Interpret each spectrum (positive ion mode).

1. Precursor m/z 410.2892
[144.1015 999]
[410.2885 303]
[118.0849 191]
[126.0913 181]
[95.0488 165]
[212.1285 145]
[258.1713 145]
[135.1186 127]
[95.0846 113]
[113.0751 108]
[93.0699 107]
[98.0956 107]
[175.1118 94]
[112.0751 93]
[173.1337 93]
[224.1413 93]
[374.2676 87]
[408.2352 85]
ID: Ion formula probably C23H40NO5+. This scan alone may not settle the call. RT 292 s.
Assigned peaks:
m/z 93.0699 C7H9+
m/z 95.0488 C6H7O+
m/z 95.0846 C7H11+
m/z 98.0956 C6H12N+
m/z 112.0751 C6H10NO+
m/z 126.0913 C7H12NO+
m/z 144.1015 C7H14NO2+
m/z 175.1118 C12H15O+
m/z 212.1285 C11H18NO3+ (C12H22O2 lost)
m/z 374.2676 C23H36NO3+ (2 H2O lost)
m/z 410.2885 precursor

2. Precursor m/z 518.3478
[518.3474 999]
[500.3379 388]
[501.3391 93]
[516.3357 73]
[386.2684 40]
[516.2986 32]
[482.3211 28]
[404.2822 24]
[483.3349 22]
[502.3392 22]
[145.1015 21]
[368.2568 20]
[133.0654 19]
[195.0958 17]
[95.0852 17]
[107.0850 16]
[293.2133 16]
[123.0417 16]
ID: Ion formula probably C30H48NO6+. RT 310 s.
Assigned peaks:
m/z 95.0852 C7H11+
m/z 107.0850 C8H11+
m/z 133.0654 C9H9O+
m/z 145.1015 C11H13+
m/z 368.2568 C24H34NO2+ (C6H14O4 lost)
m/z 386.2684 C24H36NO3+ (C6H12O3 lost)
m/z 500.3379 C30H46NO5+ (H2O lost)
m/z 518.3474 precursor

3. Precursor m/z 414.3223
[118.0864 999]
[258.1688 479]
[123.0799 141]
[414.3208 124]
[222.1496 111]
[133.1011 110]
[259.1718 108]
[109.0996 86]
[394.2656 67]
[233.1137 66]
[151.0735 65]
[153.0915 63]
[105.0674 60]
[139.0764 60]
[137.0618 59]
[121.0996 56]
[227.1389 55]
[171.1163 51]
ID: The ion is C23H44NO5+. This scan alone may not settle the call. RT 308 s.
Assigned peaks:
m/z 118.0864 C5H12NO2+
m/z 123.0799 C8H11O+
m/z 133.1011 C10H13+
m/z 153.0915 C9H13O2+
m/z 171.1163 C13H15+
m/z 222.1496 C13H20NO2+ (C10H24O3 lost)
m/z 414.3208 precursor
Chance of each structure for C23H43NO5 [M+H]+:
18-[[(1S)-1-carboxybutyl]amino]-18-oxooctadecanoic acid, CCCC(NC(=O)CCCCCCCCCCCCCCCCC(=O)O)C(=O)O (0.13)
something else (0.87)

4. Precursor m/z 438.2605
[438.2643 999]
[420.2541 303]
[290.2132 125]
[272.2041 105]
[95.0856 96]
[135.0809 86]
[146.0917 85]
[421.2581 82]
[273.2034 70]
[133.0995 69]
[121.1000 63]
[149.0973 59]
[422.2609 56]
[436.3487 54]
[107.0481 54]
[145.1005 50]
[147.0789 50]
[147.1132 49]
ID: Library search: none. Formula: undetermined. By mass alone: 147.1132 C6H15N2O2+, 146.0917 C5H12N3O2+, 145.1005 C11H13+, 135.0809 C9H11O+, 95.0856 C7H11+. RT 301 s.

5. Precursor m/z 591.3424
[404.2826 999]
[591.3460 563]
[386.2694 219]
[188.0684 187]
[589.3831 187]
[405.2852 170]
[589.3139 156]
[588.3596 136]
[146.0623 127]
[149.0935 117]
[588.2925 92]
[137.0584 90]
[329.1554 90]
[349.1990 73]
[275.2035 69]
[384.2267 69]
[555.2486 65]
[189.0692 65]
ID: C35H47N2O6+; most likely C35H46N2O6 as [M+H]+. No structure assigned. This scan alone may not settle the call. RT 310 s.
Assigned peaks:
m/z 386.2694 C24H36NO3+
m/z 404.2826 C27H36N2O+•
m/z 591.3460 precursor

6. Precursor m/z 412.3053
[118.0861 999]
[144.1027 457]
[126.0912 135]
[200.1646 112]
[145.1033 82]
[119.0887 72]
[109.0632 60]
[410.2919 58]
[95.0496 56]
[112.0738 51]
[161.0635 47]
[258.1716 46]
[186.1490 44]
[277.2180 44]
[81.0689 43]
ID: C23H42NO5+; most likely C23H41NO5 as [M+H]+. No structure assigned. RT 294 s.
Assigned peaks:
m/z 81.0689 C6H9+
m/z 95.0496 C6H7O+
m/z 118.0861 C5H12NO2+
m/z 126.0912 C7H12NO+
m/z 144.1027 C7H14NO2+
m/z 186.1490 C10H20NO2+
m/z 200.1646 C11H22NO2+

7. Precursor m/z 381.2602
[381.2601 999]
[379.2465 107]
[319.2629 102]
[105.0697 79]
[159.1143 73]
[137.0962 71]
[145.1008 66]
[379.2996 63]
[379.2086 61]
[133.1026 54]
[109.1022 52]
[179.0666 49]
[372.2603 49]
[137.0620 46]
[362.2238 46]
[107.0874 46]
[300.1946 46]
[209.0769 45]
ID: Ion formula probably C23H35F2O2+. This scan alone may not settle the call. RT 305 s.

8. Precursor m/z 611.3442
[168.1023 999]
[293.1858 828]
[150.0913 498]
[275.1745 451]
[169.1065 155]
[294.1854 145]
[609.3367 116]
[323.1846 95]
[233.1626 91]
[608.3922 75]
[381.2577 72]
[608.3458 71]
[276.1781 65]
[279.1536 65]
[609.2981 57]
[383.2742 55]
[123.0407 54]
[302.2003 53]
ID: C33H47N4O7+; most likely C33H46N4O7 as [M+H]+. No structure assigned. Likely class: Tetrapyrroles and derivatives. This scan alone may not settle the call. RT 291 s.
Assigned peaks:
m/z 123.0407 C2H7N2O4+
m/z 150.0913 C9H12NO+
m/z 168.1023 C9H14NO2+
m/z 275.1745 C16H23N2O2+
m/z 293.1858 C16H25N2O3+
m/z 294.1854 C20H24NO+
m/z 323.1846 C18H27O5+
m/z 381.2577 C29H33+

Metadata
Organism or sample type: Ceratotherium simum simum
MS platform: maXis
Preparation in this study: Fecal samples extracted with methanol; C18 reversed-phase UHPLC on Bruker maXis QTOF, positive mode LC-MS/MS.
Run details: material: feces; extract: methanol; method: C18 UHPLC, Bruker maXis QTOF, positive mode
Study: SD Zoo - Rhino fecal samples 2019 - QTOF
Tags: rhino, transition, fecal metabolome
